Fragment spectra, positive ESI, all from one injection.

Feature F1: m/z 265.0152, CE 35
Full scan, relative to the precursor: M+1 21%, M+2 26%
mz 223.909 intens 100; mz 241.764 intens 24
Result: Likely inorganic or metal-containing ion. A better scan would help confirm this. (p = 0.78). RT 601 s.

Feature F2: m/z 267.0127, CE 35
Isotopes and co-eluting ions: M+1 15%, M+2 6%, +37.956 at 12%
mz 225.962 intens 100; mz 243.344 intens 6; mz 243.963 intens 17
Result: Likely inorganic or metal-containing ion. A better scan would help confirm this. (p = 0.78). RT 601 s.

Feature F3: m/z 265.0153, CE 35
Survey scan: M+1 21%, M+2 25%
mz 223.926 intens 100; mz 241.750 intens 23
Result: Likely inorganic or metal-containing ion. A better scan would help confirm this. (p = 0.78). RT 602 s.

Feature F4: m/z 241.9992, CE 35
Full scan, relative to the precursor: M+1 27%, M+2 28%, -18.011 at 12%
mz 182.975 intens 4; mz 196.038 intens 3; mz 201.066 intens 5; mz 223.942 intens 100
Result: Likely inorganic or metal-containing ion. (p = 0.65). RT 602 s.

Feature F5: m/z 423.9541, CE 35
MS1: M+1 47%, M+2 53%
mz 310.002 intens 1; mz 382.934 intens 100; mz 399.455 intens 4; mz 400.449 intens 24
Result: Likely inorganic or metal-containing ion. A better scan would help confirm this. (p = 0.78). RT 602 s.

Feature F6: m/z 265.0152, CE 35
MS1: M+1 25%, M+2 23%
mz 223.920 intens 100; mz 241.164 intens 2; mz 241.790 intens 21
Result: Likely inorganic or metal-containing ion. A better scan would help confirm this. (p = 0.78). RT 604 s.

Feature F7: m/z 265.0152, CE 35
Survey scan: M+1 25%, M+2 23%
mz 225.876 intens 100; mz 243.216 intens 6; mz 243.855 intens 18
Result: Likely inorganic or metal-containing ion. A better scan would help confirm this. (p = 0.78). RT 604 s.

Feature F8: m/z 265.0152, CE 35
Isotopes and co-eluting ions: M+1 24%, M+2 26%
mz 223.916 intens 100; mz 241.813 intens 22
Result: Likely inorganic or metal-containing ion. A better scan would help confirm this. (p = 0.78). RT 605 s.

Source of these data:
Listed for the study as a whole: Petroselinum crispum, blank sample
Instrument: LTQ-FT (Thermo Fisher Scientific)
This injection: cultivar: Paramount; treatment: cultivation shelf grown; tissue: root
Study: LC-MS analysis of parsley
Accession: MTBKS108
